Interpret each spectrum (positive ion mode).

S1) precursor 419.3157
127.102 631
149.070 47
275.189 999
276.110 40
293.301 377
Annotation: Best ion formula, uncertain: C26H43O4+. This scan alone may not settle the call. Much of the strong signal is not assigned to this ion. Retention time: 40.2 min.

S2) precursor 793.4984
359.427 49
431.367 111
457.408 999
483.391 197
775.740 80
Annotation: Best ion formula, uncertain: C42H75NaO10P+. This ion alone may not settle the call. Retention time: 41.5 min.

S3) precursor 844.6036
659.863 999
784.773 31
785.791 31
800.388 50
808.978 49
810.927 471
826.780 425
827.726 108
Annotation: Best ion formula, uncertain: C46H87NO10P+. This scan alone may not settle the call. Much of the strong signal is not assigned to this ion. Retention time: 41.0 min.

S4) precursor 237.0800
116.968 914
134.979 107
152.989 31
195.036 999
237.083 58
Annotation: Likely calcium adduct ion: CaC8H21O3S+. Retention time: 40.7 min.

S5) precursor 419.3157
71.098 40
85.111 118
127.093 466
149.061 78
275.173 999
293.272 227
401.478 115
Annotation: Best ion formula, uncertain: C26H43O4+. This scan alone may not settle the call. Much of the strong signal is not assigned to this ion. Retention time: 41.3 min.

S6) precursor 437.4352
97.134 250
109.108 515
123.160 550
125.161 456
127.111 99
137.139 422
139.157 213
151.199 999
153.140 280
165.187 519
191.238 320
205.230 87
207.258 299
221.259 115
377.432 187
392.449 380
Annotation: Ion formula C29H57O2+; adduct and structure open. This scan alone may not settle the call. Much of the strong signal is not assigned to this ion. Retention time: 40.6 min.

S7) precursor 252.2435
138.902 116
153.139 999 C9H17N2+ loss of C6H13N
153.886 143
155.179 173 C11H23+ loss of C4H7N3
166.136 35
Annotation: Best ion formula, uncertain: C15H30N3+. Retention time: 40.1 min.

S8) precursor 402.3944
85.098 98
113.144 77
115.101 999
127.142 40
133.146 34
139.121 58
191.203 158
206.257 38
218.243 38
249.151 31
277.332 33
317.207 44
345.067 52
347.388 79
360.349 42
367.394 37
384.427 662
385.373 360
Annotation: Best ion formula, uncertain: C24H52NO3+. This scan alone may not settle the call. Much of the strong signal is not assigned to this ion. Retention time: 40.3 min.

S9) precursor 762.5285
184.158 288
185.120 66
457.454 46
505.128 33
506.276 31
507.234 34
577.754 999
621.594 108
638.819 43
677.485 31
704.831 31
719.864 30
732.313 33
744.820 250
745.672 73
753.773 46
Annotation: Best ion formula, uncertain: C40H77NO10P+. This scan alone may not settle the call. Much of the strong signal is not assigned to this ion. Retention time: 40.2 min.

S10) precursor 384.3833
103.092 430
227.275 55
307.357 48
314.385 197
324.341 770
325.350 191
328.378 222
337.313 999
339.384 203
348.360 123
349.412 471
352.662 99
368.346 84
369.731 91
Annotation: Ion formula C24H50NO2+; adduct and structure open. Much of the strong signal is not assigned to this ion. Retention time: 41.2 min.

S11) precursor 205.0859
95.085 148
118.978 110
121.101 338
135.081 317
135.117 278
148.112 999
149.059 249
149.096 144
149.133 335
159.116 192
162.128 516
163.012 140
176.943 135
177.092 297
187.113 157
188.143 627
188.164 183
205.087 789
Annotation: Best ion formula, uncertain: C12H13O3+. This spectrum alone may not be enough to confirm it. Retention time: 40.6 min.

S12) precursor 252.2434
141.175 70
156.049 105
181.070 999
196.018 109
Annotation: Ion formula C15H30N3+; adduct and structure open. This scan alone may not settle the call. Much of the strong signal is not assigned to this ion. Retention time: 41.2 min.

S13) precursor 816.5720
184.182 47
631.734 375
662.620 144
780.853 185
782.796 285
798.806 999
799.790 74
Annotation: Best ion formula, uncertain: C44H83NO10P+. This scan alone may not settle the call. Much of the strong signal is not assigned to this ion. Retention time: 40.9 min.

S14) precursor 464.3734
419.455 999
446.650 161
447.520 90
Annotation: Best ion formula, uncertain: C28H50NO4+. This scan alone may not settle the call. Much of the strong signal is not assigned to this ion. Retention time: 40.4 min.

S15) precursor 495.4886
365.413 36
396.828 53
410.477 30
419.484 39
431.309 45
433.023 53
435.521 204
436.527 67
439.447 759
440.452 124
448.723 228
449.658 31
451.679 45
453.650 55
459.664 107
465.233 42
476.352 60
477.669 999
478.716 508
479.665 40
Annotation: Ion formula C31H63N2O2+; adduct and structure open. This scan alone may not settle the call. Retention time: 40.3 min.

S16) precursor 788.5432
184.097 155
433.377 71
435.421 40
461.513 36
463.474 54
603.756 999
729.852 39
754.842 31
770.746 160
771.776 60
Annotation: Best ion formula, uncertain: C42H79NO10P+. Much of the strong signal is not assigned to this ion. Retention time: 41.4 min.

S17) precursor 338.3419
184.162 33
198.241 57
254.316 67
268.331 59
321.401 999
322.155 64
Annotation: Ion formula C22H44NO+; adduct and structure open. This scan alone may not settle the call. Much of the strong signal is not assigned to this ion. Retention time: 40.3 min.

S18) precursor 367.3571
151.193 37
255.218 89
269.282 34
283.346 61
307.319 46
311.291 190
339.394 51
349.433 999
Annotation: Best ion formula, uncertain: C24H47O2+. This ion alone may not settle the call. Much of the strong signal is not assigned to this ion. Retention time: 40.5 min.

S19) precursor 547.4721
93.070 336 C7H9+
95.086 999 C7H11+
97.065 186 C6H9O+
97.101 561 C7H13+
107.086 352 C8H11+
109.101 714 C8H13+
111.081 131 C7H11O+
111.117 173 C8H15+
121.101 895 C9H13+
123.117 349 C9H15+
125.096 73 C8H13O+
135.117 702 C10H15+
137.132 186 C10H17+
139.111 62 C9H15O+
149.132 333 C11H17+
151.147 64 C11H19+
163.148 85 C12H19+
191.179 122 C14H23+
207.112 180
208.116 59
210.185 168
219.210 93 C16H27+
224.139 144
225.143 59
308.197 243 C18H28O4+•
309.200 226
463.369 56
547.472 381 C35H63O4+ (precursor)
Annotation: Ion C35H63O4+, likely [M+H-H2O]+ of C35H64O5; structure open. Likely class: Glycerolipids. Retention time: 41.6 min.

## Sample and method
Organism: Homo sapiens
MS platform: LTQ Orbitrap Velos
Treatment: mock infection
Time: 24 h
Material: primary human airway epithelial cells
Method: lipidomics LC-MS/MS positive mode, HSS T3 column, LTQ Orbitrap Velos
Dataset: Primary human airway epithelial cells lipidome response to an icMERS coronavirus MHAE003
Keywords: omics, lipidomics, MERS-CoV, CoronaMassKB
